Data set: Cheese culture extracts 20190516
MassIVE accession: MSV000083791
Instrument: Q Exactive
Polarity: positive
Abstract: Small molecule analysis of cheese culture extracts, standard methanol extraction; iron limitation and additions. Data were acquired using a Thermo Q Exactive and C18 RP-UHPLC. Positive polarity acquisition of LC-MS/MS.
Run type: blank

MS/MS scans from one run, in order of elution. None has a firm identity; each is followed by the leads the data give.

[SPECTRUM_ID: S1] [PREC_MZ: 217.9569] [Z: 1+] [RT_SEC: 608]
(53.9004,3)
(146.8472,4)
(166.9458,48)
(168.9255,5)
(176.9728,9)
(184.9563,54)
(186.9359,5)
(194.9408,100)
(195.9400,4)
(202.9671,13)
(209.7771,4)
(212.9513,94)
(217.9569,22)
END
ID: Likely inorganic or metal-containing ion. Estimated probability 0.80.

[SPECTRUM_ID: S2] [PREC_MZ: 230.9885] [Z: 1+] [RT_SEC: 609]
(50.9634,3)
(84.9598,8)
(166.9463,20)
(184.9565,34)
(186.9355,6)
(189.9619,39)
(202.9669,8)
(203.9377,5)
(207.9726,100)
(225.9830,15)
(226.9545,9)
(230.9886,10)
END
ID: Likely inorganic or metal-containing ion. Estimated probability 0.80.

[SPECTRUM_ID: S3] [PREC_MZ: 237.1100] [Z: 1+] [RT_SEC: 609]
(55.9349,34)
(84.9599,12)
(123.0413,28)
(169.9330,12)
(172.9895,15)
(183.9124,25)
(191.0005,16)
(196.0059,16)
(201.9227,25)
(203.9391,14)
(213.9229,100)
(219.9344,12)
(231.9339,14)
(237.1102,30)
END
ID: Likely inorganic or metal-containing ion. Estimated probability 0.80.

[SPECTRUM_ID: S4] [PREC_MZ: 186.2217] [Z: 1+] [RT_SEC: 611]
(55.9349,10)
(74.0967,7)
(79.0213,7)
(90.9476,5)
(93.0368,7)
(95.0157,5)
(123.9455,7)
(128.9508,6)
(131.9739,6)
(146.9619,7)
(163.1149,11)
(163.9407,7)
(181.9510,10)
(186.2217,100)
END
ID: Best ion formula, uncertain: C12H28N+. This spectrum alone may not be enough to confirm it.

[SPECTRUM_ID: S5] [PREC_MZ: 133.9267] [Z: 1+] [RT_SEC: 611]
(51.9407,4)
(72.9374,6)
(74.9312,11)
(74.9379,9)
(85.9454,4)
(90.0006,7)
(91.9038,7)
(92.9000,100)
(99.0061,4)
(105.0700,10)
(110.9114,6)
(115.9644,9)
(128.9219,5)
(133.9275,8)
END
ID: Likely inorganic or metal-containing ion. Estimated probability 0.80.

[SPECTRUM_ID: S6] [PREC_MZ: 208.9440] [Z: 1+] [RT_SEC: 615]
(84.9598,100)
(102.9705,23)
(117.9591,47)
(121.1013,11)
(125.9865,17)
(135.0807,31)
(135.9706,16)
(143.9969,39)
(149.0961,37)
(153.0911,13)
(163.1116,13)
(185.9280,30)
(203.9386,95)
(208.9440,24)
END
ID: Likely inorganic or metal-containing ion. Estimated probability 0.80.

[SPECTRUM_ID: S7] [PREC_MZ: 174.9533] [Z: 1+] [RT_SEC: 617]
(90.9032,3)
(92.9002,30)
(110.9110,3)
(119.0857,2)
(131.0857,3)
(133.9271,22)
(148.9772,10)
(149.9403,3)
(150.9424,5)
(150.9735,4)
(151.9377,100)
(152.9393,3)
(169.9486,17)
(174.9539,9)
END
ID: Likely inorganic or metal-containing ion. Estimated probability 0.80.

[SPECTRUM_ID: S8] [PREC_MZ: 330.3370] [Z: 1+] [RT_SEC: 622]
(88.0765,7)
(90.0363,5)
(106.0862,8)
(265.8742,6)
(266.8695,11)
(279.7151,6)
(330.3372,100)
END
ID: Ion formula C20H44NO2+; adduct and structure open.

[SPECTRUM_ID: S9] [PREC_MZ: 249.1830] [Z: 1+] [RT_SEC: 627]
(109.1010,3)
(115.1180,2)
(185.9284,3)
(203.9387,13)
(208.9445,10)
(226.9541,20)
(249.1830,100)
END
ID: Ion formula C14H26NaO2+; adduct and structure open. This ion alone may not settle the call.

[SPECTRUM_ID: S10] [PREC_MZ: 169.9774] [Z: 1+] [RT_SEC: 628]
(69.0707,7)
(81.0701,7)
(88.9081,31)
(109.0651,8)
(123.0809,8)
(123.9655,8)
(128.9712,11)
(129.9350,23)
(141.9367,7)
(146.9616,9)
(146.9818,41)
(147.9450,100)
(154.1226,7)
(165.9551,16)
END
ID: Likely inorganic or metal-containing ion. Estimated probability 0.80.

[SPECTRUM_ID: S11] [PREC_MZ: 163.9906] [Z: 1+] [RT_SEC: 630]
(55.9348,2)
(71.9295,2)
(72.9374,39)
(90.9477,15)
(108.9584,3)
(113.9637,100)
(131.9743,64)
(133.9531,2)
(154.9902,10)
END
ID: Likely inorganic or metal-containing ion. Estimated probability 0.80.

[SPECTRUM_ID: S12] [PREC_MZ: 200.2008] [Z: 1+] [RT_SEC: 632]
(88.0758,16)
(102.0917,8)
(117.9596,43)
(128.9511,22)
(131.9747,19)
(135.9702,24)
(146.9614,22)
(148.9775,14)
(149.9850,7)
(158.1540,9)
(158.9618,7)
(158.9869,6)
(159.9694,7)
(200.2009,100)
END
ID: Ion formula C12H26NO+; adduct and structure open. Some main peaks are unassigned, so the spectrum may be mixed.

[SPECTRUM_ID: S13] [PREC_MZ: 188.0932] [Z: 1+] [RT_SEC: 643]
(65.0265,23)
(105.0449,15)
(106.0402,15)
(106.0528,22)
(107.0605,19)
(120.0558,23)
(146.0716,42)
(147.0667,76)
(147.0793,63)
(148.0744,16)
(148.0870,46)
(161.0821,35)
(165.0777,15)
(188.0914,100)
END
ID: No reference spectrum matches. Ranked ion formulas (unconfirmed): C9H10N5+ (86% of fragment height). Assuming C9H10N5+: peaks explained: 161.0821 C8H9N4+, 148.0870 C8H10N3+, 147.0667 C7H7N4+, 146.0716 C8H8N3+, 120.0558 C6H6N3+, 107.0605 C6H7N2+, 106.0402 C5H4N3+, 105.0449 C6H5N2+. Mass differences fit HCN to 161.0821.

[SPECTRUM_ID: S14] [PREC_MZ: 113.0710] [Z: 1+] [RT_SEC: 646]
(54.0344,16) C3H4N+ loss of C2H5NO
(70.0530,18)
(70.0655,26) C4H8N+ loss of HNCO
(71.0371,6)
(71.0607,21) C3H7N2+ loss of C2H2O
(72.0447,17) C3H6NO+ loss of C2H3N
(72.9375,44)
(83.0606,100) C4H7N2+ loss of CH2O
(85.0762,14) C4H9N2+ loss of CO
(90.9479,21)
(95.0604,19) C5H7N2+ loss of H2O
(96.0810,8)
(108.9587,5)
(113.0710,53) precursor
END
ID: C5H9N2O+; most likely C5H8N2O as [M+H]+. No structure assigned. Estimated probability 0.75.

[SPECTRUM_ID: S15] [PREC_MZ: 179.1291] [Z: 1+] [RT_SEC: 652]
(68.0499,4) C4H6N+
(72.9373,2)
(95.0605,22) C5H7N2+ loss of C4H8N2
(110.0714,4)
(113.9638,10)
(120.0557,4) C6H6N3+ loss of C3H9N
(131.9743,8)
(137.0823,100) C6H9N4+ loss of C3H6
(138.0864,4)
(146.9615,2)
(161.0823,3)
(179.1286,4) precursor
END
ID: C9H15N4+; most likely C9H14N4 as [M+H]+. No structure assigned. Estimated probability 0.74.

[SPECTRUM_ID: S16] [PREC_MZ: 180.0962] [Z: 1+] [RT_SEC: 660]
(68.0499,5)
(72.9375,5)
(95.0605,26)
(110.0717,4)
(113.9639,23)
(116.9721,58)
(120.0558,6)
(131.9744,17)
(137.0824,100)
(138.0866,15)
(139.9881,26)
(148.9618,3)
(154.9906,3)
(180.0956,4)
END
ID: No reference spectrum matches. Formula: undetermined.

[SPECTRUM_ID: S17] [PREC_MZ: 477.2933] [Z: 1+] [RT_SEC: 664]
(57.0704,45) C4H9+
(61.9332,5)
(91.0543,8) C7H7+
(161.1285,7)
(176.9298,6)
(253.0425,100)
(254.0432,6)
(309.1059,57) C16H19FO3P+
(345.0766,9)
(359.8714,8)
(365.1683,87) C20H27FO3P+
(366.1704,8)
END
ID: Best ion formula, uncertain: C28H43FO3P+. Estimated probability 0.62.
Chance of each structure for C28H42FO3P [M+H]+: CC(C)(C)c1ccc(OP(=O)(F)Oc2ccc(C(C)(C)C)cc2C(C)(C)C)c(C(C)(C)C)c1 (0.31); something else (0.69)

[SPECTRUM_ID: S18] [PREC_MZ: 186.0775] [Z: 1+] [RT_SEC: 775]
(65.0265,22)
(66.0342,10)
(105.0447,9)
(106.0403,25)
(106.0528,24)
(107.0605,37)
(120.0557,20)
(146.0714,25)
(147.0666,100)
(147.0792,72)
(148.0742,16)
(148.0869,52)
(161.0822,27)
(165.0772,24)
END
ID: Ion formula C9H8N5+; adduct and structure open. This scan alone may not settle the call.

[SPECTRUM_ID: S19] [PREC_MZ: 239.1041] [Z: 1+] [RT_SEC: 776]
(120.0564,9) C6H6N3+
(132.0558,7) C7H6N3+
(146.0722,6) C8H8N3+ loss of C4H3N3
(157.0520,15) C8H5N4+ loss of C4H6N2
(159.0672,13) C8H7N4+ loss of C4H4N2
(160.0749,7) C8H8N4+•
(171.0675,17) C9H7N4+ loss of C3H4N2
(184.0630,6)
(197.0686,7)
(198.0776,34) C10H8N5+ loss of C2H3N
(199.0859,29) C10H9N5+•
(212.0944,20)
(213.0908,7)
(239.1048,100) precursor
END
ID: Best ion formula, uncertain: C12H11N6+. Estimated probability 0.79.

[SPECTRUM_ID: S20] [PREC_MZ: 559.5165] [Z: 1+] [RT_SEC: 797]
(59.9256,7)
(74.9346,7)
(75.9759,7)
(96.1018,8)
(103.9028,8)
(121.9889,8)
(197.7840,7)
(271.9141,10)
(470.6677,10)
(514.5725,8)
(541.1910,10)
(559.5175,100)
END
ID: Likely inorganic or metal-containing ion. Estimated probability 0.65.

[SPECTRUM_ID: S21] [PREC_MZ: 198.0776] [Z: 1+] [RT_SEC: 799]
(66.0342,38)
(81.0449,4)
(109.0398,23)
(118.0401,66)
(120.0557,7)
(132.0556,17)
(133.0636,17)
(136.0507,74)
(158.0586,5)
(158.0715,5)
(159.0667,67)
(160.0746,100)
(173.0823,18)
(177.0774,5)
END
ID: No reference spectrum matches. Formula: undetermined. Mass differences fit C5H8O4 to 66.0342. Fragments with one fitting formula: 120.0557 C6H6N3+, 118.0401 C6H4N3+, 66.0342 C4H4N+.

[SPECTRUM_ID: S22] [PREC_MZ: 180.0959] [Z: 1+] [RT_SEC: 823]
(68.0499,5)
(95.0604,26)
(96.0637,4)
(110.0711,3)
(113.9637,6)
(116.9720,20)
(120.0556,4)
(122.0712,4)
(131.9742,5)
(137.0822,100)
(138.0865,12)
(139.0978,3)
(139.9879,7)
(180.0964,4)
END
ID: C8H11N4O+; most likely C8H10N4O as [M+H]+. No structure assigned. What was isolated is the M+1 isotope of that ion. Estimated probability 0.85.

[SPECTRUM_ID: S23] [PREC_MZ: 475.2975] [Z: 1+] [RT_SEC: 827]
(57.0705,24) C4H9+
(209.8067,6)
(251.0471,65) C12H12O4P+
(307.1090,92) C16H20O4P+
(308.1141,12)
(317.8891,6)
(363.1727,100) C20H28O4P+
(364.1761,6)
(419.2326,13)
END
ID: C28H44O4P+; most likely C28H43O4P as [M+H]+. No structure assigned. Class: Organic phosphoric acids and derivatives. Estimated probability 0.89.
Chance of each structure for C28H43O4P [M+H]+: bis(2,4-ditert-butylphenyl) hydrogen phosphate, CC(C)(C)c1ccc(OP(=O)(O)Oc2ccc(C(C)(C)C)cc2C(C)(C)C)c(C(C)(C)C)c1 (0.30); bis(2,6-ditert-butylphenyl) hydrogen phosphate, CC(C)(C)c1cccc(C(C)(C)C)c1OP(=O)(O)Oc1c(C(C)(C)C)cccc1C(C)(C)C (0.07); CC(C)(C)CC(C)(C)c1ccc(OP(=O)(O)Oc2ccc(C(C)(C)CC(C)(C)C)cc2)cc1 (0.04); bis(3,5-ditert-butylphenyl) hydrogen phosphate, CC(C)(C)c1cc(OP(=O)(O)Oc2cc(C(C)(C)C)cc(C(C)(C)C)c2)cc(C(C)(C)C)c1 (0.03); something else (0.56)

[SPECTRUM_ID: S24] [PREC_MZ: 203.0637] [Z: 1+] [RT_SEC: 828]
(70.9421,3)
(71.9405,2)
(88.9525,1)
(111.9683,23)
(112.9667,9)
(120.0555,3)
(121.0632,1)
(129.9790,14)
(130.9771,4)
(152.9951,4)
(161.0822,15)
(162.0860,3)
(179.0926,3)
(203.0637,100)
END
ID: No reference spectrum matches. Formula: undetermined.

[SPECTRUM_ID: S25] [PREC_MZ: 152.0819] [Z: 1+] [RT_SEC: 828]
(70.9422,14)
(87.0041,13)
(88.0043,40)
(89.0021,13)
(97.0096,30)
(98.0073,11)
(110.0713,100) C5H8N3+ loss of C2H2O
(111.0201,17)
(111.0795,29)
(111.9684,19)
(122.0715,14) C6H8N3+ loss of CH2O
(124.0870,32) C6H10N3+ loss of CO
(129.9790,15)
(152.0820,57) precursor
END
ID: Best ion formula, uncertain: C7H10N3O+. Estimated probability 0.72.

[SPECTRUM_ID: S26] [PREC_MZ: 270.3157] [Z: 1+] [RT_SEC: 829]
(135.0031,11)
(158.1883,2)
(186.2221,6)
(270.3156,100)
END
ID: Ion formula C18H40N+; adduct and structure open.

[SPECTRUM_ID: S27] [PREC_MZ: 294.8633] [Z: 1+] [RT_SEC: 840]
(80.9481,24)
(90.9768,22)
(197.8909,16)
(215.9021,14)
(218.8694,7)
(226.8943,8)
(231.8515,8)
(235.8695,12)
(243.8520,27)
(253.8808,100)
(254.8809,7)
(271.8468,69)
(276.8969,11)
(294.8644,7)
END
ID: Likely inorganic or metal-containing ion. Estimated probability 0.80.

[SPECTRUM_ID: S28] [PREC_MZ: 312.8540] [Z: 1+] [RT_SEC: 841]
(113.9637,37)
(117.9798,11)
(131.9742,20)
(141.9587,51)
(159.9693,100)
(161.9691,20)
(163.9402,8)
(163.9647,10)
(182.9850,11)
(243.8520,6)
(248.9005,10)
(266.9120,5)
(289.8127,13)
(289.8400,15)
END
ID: Likely inorganic or metal-containing ion. Estimated probability 0.80.

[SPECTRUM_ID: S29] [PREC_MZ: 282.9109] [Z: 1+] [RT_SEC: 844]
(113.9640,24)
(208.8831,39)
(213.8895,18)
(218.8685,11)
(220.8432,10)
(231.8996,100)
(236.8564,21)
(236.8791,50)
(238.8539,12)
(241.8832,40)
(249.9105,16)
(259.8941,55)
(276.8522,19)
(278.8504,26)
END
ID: Likely inorganic or metal-containing ion. Estimated probability 0.80.
